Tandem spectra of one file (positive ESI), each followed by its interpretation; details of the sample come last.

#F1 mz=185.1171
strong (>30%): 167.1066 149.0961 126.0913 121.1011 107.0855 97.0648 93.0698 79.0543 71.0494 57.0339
Likely formula C10H16O3 ([M+H]+, ion C10H17O3+). Confidence 0.78. Eluted at 2.5 min.
Peak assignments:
  57.0339: C3H5O+ loss of C7H12O2
  71.0494: C4H7O+ loss of C6H10O2
  79.0543: C6H7+ loss of C4H10O3
  93.0698: C7H9+ loss of C3H8O3
  97.0648: C6H9O+ loss of C4H8O2
  107.0855: C8H11+ loss of C2H6O3
  121.1011: C9H13+ loss of CH2O2 + H2O
  149.0961: C10H13O+ loss of 2 H2O
  167.1066: C10H15O2+ loss of H2O

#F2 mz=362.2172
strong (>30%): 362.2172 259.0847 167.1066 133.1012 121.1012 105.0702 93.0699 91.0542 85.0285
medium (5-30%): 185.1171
Likely formula C17H31NO7 ([M+H]+, ion C17H32NO7+). A better scan would help confirm this. Confidence 0.91. Eluted at 2.5 min.
Peak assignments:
  85.0285: C4H5O2+
  91.0542: C7H7+
  93.0699: C7H9+
  105.0702: C8H9+
  121.1012: C9H13+
  133.1012: C10H13+
  167.1066: C10H15O2+ loss of C7H17NO5
  185.1171: C10H17O3+ loss of C7H15NO4
  362.2172: precursor

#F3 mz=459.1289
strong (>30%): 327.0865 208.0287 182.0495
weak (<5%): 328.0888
[M+H]+ of C16H22N6O8S, probably CSc1nc(NC(=O)NC(C(=O)O)C(C)O)c2ncn(C3OC(CO)C(O)C3O)c2n1. Class: Purine nucleosides. Confidence 0.74. Eluted at 2.5 min.
Peak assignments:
  182.0495: C6H8N5S+
  208.0287: C7H6N5OS+
  327.0865: C11H15N6O4S+ (piece *n1cnc2c(NC(=O)NC(C(=O)O)C(C)O)nc(SC)nc21)
Candidates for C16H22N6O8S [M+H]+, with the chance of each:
  CSc1nc(NC(=O)NC(C(=O)O)C(C)O)c2ncn(C3OC(CO)C(O)C3O)c2n1: 0.74
  none of these: 0.26

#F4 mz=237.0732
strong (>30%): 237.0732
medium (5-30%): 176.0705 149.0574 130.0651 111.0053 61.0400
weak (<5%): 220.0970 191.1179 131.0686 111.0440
Ion formula probably C10H14NaO5+. Eluted at 2.5 min.

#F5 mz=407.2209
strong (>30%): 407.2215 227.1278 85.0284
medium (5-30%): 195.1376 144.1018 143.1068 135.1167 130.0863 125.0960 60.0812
Likely formula C18H34N2O6S ([M+H]+, ion C18H35N2O6S+). Confidence 0.90. Eluted at 2.5 min.
Peak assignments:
  60.0812: C3H10N+
  85.0284: C4H5O2+
  125.0960: C8H13O+
  130.0863: C6H12NO2+
  135.1167: C10H15+
  143.1068: C8H15O2+
  144.1018: C7H14NO2+
  195.1376: C12H19O2+
  227.1278: C12H19O4+ loss of C6H16N2O2S
  407.2215: precursor
Candidates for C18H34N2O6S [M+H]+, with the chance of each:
  CCCCCC(CC(=O)OC(CC(=O)[O-])C[N+](C)(C)C)SCC(N)C(=O)O (in silico): 0.19
  none of these: 0.81

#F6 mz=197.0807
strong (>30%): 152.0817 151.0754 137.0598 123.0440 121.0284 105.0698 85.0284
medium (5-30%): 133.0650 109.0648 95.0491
Precursor loses CH2O2 to 151.0754, C2H4O2 to 137.0598, CH2O2 + H2O to 133.0650. Low-mass fragments fit 152.0817 C7H10N3O+, 123.0440 C7H7O2+, 109.0648 C7H9O+, 105.0698 C8H9+, 95.0491 C6H7O+, 85.0284 C4H5O2+. Eluted at 2.6 min.

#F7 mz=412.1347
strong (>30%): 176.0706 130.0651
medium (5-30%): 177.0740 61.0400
Formula candidates: C17H22N3O9+ 0.89. Top candidate: [M+H]+ of C17H21N3O9. Under C17H22N3O9+: fragments: 176.0706 C10H10NO2+, 130.0651 C9H8N+. Eluted at 2.6 min.

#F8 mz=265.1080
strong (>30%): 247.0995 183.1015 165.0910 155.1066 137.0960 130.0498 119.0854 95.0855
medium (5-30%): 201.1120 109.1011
Low-mass fragments fit 155.1066 C9H15O2+, 137.0960 C9H13O+, 130.0498 C5H8NO3+, 119.0854 C9H11+, 109.1011 C8H13+, 95.0855 C7H11+. Eluted at 2.6 min.

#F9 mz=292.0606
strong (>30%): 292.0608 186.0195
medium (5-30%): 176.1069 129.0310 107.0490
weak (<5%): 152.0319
Ion formula probably C12H15NNaO4S+. Confidence 0.51. Eluted at 2.6 min.
Peak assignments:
  107.0490: C7H7O+ loss of C5H8NNaO3S
  129.0310: C7H6NaO+ loss of C5H9NO3S
  152.0319: C5H7NNaO3+ loss of C7H8OS
  176.1069: C11H14NO+ loss of CHNaO3S
  186.0195: C5H9NNaO3S+ loss of C7H6O
  292.0608: precursor

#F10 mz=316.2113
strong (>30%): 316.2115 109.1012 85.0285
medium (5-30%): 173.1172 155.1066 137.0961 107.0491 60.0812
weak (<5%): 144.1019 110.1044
Tentatively the lipid CAR 9:1;O (C16H29NO5, [M+H]+). Confidence 0.69. Eluted at 2.6 min.
Peak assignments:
  60.0812: C3H10N+
  85.0285: C4H5O2+
  107.0491: C7H7O+
  109.1012: C8H13+
  137.0961: C9H13O+ loss of C7H17NO4
  144.1019: C7H14NO2+ loss of C9H16O3
  155.1066: C9H15O2+ loss of C7H15NO3
  173.1172: C9H17O3+ loss of C7H13NO2
  316.2115: precursor

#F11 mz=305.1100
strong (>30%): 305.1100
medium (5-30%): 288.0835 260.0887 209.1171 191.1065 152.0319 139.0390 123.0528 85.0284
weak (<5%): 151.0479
Likely formula C13H18N2O5 ([M+Na]+, ion C13H18N2NaO5+). Confidence 0.76. Eluted at 2.6 min.
Peak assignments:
  85.0284: C4H5O2+
  123.0528: C4H8N2NaO+ loss of C9H10O4
  139.0390: C7H7O3+ loss of C6H11N2NaO2
  151.0479: C5H8N2NaO2+ loss of C8H10O3
  152.0319: C5H7NNaO3+ loss of C8H11NO2
  191.1065: C12H15O2+ loss of CH3N2NaO3
  209.1171: C12H17O3+ loss of CHN2NaO2
  260.0887: C12H15NNaO4+ loss of CH3NO
  288.0835: C13H15NNaO5+ loss of NH3
  305.1100: precursor

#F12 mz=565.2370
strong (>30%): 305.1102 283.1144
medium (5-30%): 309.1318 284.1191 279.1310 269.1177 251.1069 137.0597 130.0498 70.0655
Low-mass fragments fit 130.0498 C5H8NO3+, 70.0655 C4H8N+. Eluted at 2.6 min.

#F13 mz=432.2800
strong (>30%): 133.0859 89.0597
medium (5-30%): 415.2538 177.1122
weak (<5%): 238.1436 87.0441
[M+NH4]+ of C18H38O10, probably Nonaethylene glycol, OCCOCCOCCOCCOCCOCCOCCOCCOCCO. Class: Organooxygen compounds. Confidence 0.88. Eluted at 2.6 min.
Peak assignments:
  87.0441: C4H7O2+
  89.0597: C4H9O2+ (piece *CCOCCO)
  133.0859: C6H13O3+ (piece *CCOCCOCCO)
  177.1122: C8H17O4+ (piece *CCOCCOCCOCCO)
  415.2538: C18H39O10+ loss of NH3
Candidates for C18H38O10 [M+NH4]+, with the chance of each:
  Nonaethylene glycol, OCCOCCOCCOCCOCCOCCOCCOCCOCCO: 0.88
  none of these: 0.12

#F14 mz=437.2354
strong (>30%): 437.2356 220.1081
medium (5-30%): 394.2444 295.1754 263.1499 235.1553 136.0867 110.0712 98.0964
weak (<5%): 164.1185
Ion formula C18H38NaO10+; adduct and structure open. Another ion of the same compound would help confirm this. Eluted at 2.6 min.

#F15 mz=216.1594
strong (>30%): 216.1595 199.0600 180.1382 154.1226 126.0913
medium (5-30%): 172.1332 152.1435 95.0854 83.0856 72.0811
Likely formula C11H21NO3 ([M+H]+, ion C11H22NO3+). Confidence 0.79. Eluted at 2.6 min.
Peak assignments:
  72.0811: C4H10N+ loss of C7H12O3
  83.0856: C6H11+ loss of C5H11NO3
  95.0854: C7H11+ loss of C4H11NO3
  126.0913: C7H12NO+ loss of C4H10O2
  152.1435: C10H18N+ loss of CH2O2 + H2O
  154.1226: C9H16NO+ loss of C2H6O2
  172.1332: C9H18NO2+ loss of C2H4O
  180.1382: C11H18NO+ loss of 2 H2O
  216.1595: precursor

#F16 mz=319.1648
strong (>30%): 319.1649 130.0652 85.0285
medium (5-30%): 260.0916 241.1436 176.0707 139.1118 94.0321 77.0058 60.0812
[M+H]+ of C17H22N2O4, probably C[N+](C)(C)CC(CC(=O)[O-])OC(=O)Cc1c[nH]c2ccccc12. Confidence 0.71. Eluted at 2.6 min.
Peak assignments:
  60.0812: C3H10N+ protonated trimethylamine
  85.0285: C4H5O2+ acylcarnitine marker
  130.0652: C9H8N+ indolylmethyl (quinolinium)
  139.1118: C9H15O+ loss of C8H8N2O3
  176.0707: C10H10NO2+ (piece *OC(=O)Cc1c[nH]c2ccccc12)
  241.1436: C13H21O4+ loss of C4H2N2
  260.0916: C14H14NO4+ loss of C3H9N
  319.1649: precursor
Candidates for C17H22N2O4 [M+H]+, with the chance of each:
  C[N+](C)(C)CC(CC(=O)[O-])OC(=O)Cc1c[nH]c2ccccc12: 0.71
  none of these: 0.29

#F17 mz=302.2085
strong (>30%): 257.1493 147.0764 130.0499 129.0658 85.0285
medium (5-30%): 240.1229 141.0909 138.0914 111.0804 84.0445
Low-mass fragments fit 147.0764 C5H11N2O3+, 141.0909 C8H13O2+, 138.0914 C8H12NO+, 130.0499 C5H8NO3+, 129.0658 C5H9N2O2+, 111.0804 C7H11O+, 85.0285 C4H5O2+, 84.0445 C4H6NO+. Commonly read as 84.0445 (glutamate or glutamine fragment), though other structures fit. Eluted at 2.6 min.

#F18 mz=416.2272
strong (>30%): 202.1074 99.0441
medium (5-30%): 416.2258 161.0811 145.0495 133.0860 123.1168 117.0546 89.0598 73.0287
Ion formula probably C20H34NO8+. Confidence 0.56. Eluted at 2.6 min.
Peak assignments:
  73.0287: C3H5O2+
  89.0598: C4H9O2+
  99.0441: C5H7O2+
  117.0546: C5H9O3+
  123.1168: C9H15+
  133.0860: C6H13O3+
  145.0495: C6H9O4+
  161.0811: C7H13O4+
  202.1074: C9H16NO4+
  416.2258: precursor

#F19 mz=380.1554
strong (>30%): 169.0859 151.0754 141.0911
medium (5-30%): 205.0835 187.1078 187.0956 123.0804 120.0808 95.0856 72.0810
Likely formula C15H22O10 ([M+NH4]+, ion C15H26NO10+). Confidence 0.80. Eluted at 2.6 min.
Peak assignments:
  95.0856: C7H11+
  123.0804: C8H11O+
  141.0911: C8H13O2+
  151.0754: C9H11O2+
  169.0859: C9H13O3+
  187.0956: C9H15O4+ loss of C6H11NO6

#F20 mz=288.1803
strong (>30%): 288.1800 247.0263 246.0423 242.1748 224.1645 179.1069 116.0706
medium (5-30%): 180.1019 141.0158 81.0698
Ion formula C14H26NO5+; adduct and structure open. Confidence 0.91. Eluted at 2.7 min.
Peak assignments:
  81.0698: C6H9+
  116.0706: C5H10NO2+ loss of C9H16O3
  179.1069: C11H15O2+ loss of C3H11NO3
  224.1645: C13H22NO2+ loss of CH2O2 + H2O
  242.1748: C13H24NO3+ loss of CH2O2
  288.1800: precursor

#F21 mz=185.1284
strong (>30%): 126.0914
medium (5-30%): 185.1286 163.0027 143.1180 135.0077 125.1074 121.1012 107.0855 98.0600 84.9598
Likely formula C9H16N2O2 ([M+H]+, ion C9H17N2O2+). Confidence 0.75. Eluted at 2.7 min.
Peak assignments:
  98.0600: C5H8NO+ loss of C4H9NO
  107.0855: C8H11+ loss of CH6N2O2
  125.1074: C7H13N2+ loss of C2H4O2
  126.0914: C7H12NO+ loss of C2H5NO
  143.1180: C7H15N2O+ loss of C2H2O
  185.1286: precursor
Candidates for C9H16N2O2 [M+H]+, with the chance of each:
  N-[3-(2-oxopyrrolidin-1-yl)propyl]acetamide, CC(=O)NCCCN1CCCC1=O: 0.46
  none of these: 0.54

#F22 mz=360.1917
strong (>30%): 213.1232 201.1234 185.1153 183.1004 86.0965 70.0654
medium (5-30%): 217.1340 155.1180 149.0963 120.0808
Tentatively Phe-Pro-Pro, NC(Cc1ccccc1)C(=O)N1CCCC1C(=O)N1CCCC1C(=O)O or a related isomer (C19H25N3O4, [M+H]+). A better scan would help confirm this. Confidence 0.70. Eluted at 2.7 min.
Peak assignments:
  70.0654: C4H8N+
  86.0965: C5H12N+
  120.0808: C8H10N+
  149.0963: C10H13O+
  155.1180: C8H15N2O+
  183.1004: C8H13N3O2+•
  201.1234: C9H17N2O3+ loss of C10H9NO
  213.1232: C10H17N2O3+ loss of C9H9NO
  217.1340: C13H17N2O+ loss of C6H9NO3
Candidates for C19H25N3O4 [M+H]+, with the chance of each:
  Phe-Pro-Pro, NC(Cc1ccccc1)C(=O)N1CCCC1C(=O)N1CCCC1C(=O)O: 0.70
  none of these: 0.30

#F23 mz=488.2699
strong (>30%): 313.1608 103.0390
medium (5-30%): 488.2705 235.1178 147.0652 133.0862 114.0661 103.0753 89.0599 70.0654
Ion formula probably C20H42NO12+. Confidence 0.51. Eluted at 2.7 min.
Peak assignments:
  89.0599: C4H9O2+
  103.0390: C4H7O3+
  103.0753: C5H11O2+
  133.0862: C6H13O3+
  147.0652: C6H11O4+
  235.1178: C10H19O6+
  488.2705: precursor
Candidates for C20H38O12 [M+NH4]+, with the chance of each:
  COC(=O)CCOCCOCCOCCOCCOCCOCCOCCOCC(=O)O: 0.11
  COC(=O)COCCOCCOCCOCCOCCOCCOCCOCC(=O)OC: 0.06
  CC(=O)OCCOCCOCCOCCOCCOCCOCCOCCOCC(=O)O: 0.05
  none of these: 0.78

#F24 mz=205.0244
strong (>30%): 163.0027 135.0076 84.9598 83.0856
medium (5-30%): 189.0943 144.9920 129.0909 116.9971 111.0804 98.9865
Likely calcium adduct ion: CaC3H9N4O4+. Confidence 0.82. Eluted at 2.7 min.

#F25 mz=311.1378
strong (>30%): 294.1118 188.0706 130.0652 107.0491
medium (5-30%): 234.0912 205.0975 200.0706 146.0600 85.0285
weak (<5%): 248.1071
Tentatively O=C(O)C(Cc1c[nH]c2ccccc12)NCc1ccc(O)cc1 or a related isomer (C18H18N2O3, [M+H]+). Confidence 0.52. Eluted at 2.7 min.
Peak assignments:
  85.0285: C4H5O2+
  107.0491: C7H7O+
  130.0652: C9H8N+ loss of C9H11NO3
  146.0600: C9H8NO+ loss of C9H11NO2
  188.0706: C11H10NO2+ loss of C7H9NO
  200.0706: C12H10NO2+ loss of C6H9NO
  205.0975: C11H13N2O2+ loss of C7H6O
  234.0912: C16H12NO+ loss of C2H7NO2
  248.1071: C17H14NO+ loss of CH5NO2
  294.1118: C18H16NO3+ loss of NH3
Candidates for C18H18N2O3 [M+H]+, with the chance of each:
  O=C(O)C(Cc1c[nH]c2ccccc12)NCc1ccc(O)cc1: 0.31
  none of these: 0.69

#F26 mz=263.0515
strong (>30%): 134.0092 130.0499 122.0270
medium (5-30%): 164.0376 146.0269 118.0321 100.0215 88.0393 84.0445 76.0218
[M+H]+ of C9H14N2O3S2, probably N-Acetyl-S-(N-allylthiocarbamoyl)-cysteine, C=CCNC(=S)SCC(NC(C)=O)C(=O)O. Confidence 0.74. Eluted at 2.7 min.
Peak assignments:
  76.0218: C2H6NS+ loss of C7H9NO3S
  84.0445: C4H6NO+ loss of C5H9NO2S2
  88.0393: C3H6NO2+ loss of C6H9NOS2
  100.0215: C4H6NS+ (piece *C(=S)NCC=C)
  118.0321: C4H8NOS+ loss of C5H7NO2S
  122.0270: C3H8NO2S+ loss of C6H7NOS
  130.0499: C5H8NO3+ (piece *CC(NC(C)=O)C(=O)O)
  134.0092: C4H8NS2+ (piece *SC(=S)NCC=C)
  146.0269: C5H8NO2S+ loss of C4H7NOS
  164.0376: C5H10NO3S+ (piece *SCC(NC(C)=O)C(=O)O)
Candidates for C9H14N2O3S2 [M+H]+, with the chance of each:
  N-Acetyl-S-(N-allylthiocarbamoyl)-cysteine, C=CCNC(=S)SCC(NC(C)=O)C(=O)O: 0.74
  none of these: 0.26

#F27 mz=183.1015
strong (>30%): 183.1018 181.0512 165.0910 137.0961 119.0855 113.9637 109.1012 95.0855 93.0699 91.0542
Likely formula C10H14O3 ([M+H]+, ion C10H15O3+). Confidence 0.80. Eluted at 2.7 min.
Peak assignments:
  91.0542: C7H7+ loss of C3H8O3
  93.0699: C7H9+ loss of C3H6O3
  95.0855: C7H11+ loss of C3H4O3
  109.1012: C8H13+ loss of C2H2O3
  119.0855: C9H11+ loss of CH2O2 + H2O
  137.0961: C9H13O+ loss of CH2O2
  165.0910: C10H13O2+ loss of H2O
  183.1018: precursor

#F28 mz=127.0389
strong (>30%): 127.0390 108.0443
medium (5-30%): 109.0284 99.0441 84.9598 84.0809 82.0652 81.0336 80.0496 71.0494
Precursor loses H2O to 109.0284, CO to 99.0441, CH2O2 to 81.0336. Low-mass fragments fit 109.0284 C6H5O2+, 99.0441 C5H7O2+, 81.0336 C5H5O+, 71.0494 C4H7O+. Eluted at 2.7 min.

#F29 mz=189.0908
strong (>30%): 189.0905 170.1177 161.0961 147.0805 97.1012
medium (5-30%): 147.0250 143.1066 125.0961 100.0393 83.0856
Ion formula C12H13O2+; adduct and structure open. Eluted at 2.7 min.

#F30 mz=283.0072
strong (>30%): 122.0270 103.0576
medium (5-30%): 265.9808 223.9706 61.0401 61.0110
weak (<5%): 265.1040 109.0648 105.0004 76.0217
Ion formula C11H12BrN2O2+; adduct and structure open. A better scan would help confirm this. Some main peaks are unassigned, so the spectrum may be mixed. Eluted at 2.7 min.

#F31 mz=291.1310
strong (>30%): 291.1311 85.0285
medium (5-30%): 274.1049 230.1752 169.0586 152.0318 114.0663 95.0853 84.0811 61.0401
Likely formula C13H20N2O4 ([M+Na]+, ion C13H20N2NaO4+). Confidence 0.75. Eluted at 2.7 min.
Peak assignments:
  84.0811: C5H10N+
  85.0285: C4H5O2+
  95.0853: C7H11+ loss of C6H9N2NaO4
  152.0318: C5H7NNaO3+ loss of C8H13NO
  169.0586: C5H10N2NaO3+ loss of C8H10O
  274.1049: C13H17NNaO4+ loss of NH3
  291.1311: precursor

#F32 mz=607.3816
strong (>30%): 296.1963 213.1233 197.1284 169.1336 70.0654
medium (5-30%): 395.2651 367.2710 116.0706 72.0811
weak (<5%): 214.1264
Tentatively CC(C)C(NC(=O)C1CCCN1)C(=O)NC(C(=O)NC(C(=O)N1CCCC1C(=O)N1CCCC1C(=O)O)C(C)C)C(C)C or a related isomer (C30H50N6O7, [M+H]+). Confidence 0.62. Eluted at 2.7 min.
Peak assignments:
  70.0654: C4H8N+
  72.0811: C4H10N+
  116.0706: C5H10NO2+
  169.1336: C9H17N2O+
  197.1284: C10H17N2O2+
  213.1233: C10H17N2O3+
  296.1963: C15H26N3O3+
  367.2710: C19H35N4O3+
  395.2651: C20H35N4O4+
Candidates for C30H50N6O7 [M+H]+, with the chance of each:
  CC(C)C(NC(=O)C1CCCN1)C(=O)NC(C(=O)NC(C(=O)N1CCCC1C(=O)N1CCCC1C(=O)O)C(C)C)C(C)C: 0.62
  none of these: 0.38

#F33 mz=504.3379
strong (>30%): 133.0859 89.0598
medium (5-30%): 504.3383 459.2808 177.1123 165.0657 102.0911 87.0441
Tentatively CCOCCOCCOCCOCCOCCOCCOCCOCCOCCOCCO (C22H46O11, [M+NH4]+). Class: Organooxygen compounds. Confidence 0.63. Eluted at 2.8 min.
Peak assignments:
  87.0441: C4H7O2+
  89.0598: C4H9O2+
  133.0859: C6H13O3+
  177.1123: C8H17O4+
  459.2808: C20H43O11+ loss of C2H7N
  504.3383: precursor
Candidates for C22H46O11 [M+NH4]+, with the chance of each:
  CCOCCOCCOCCOCCOCCOCCOCCOCCOCCOCCO: 0.63
  OCCOCCOCCOCCOCCCCOCCOCCOCCOCCOCCO: 0.03
  none of these: 0.34

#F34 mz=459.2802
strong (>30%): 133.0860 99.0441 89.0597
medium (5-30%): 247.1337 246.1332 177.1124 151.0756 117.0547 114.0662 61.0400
[M+H]+ of C20H42O11, probably decaethylene glycol, OCCOCCOCCOCCOCCOCCOCCOCCOCCOCCO. Class: Organooxygen compounds. Confidence 0.73. Eluted at 2.8 min.
Peak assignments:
  89.0597: C4H9O2+ (piece *CCOCCO)
  99.0441: C5H7O2+
  117.0547: C5H9O3+
  133.0860: C6H13O3+ (piece *CCOCCOCCO)
  151.0756: C9H11O2+
  177.1124: C8H17O4+ (piece *CCOCCOCCOCCO)
  247.1337: C15H19O3+
Candidates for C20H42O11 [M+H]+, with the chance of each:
  decaethylene glycol, OCCOCCOCCOCCOCCOCCOCCOCCOCCOCCO: 0.73
  none of these: 0.27

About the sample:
Sample origin: Homo sapiens
Acquired on: Q Exactive
Material: urine
Method: C18 RP-UHPLC, positive mode, Q Exactive
Clinical group: type 1 diabetes, overweight
Project: IIN - Seed Urine Data
MassIVE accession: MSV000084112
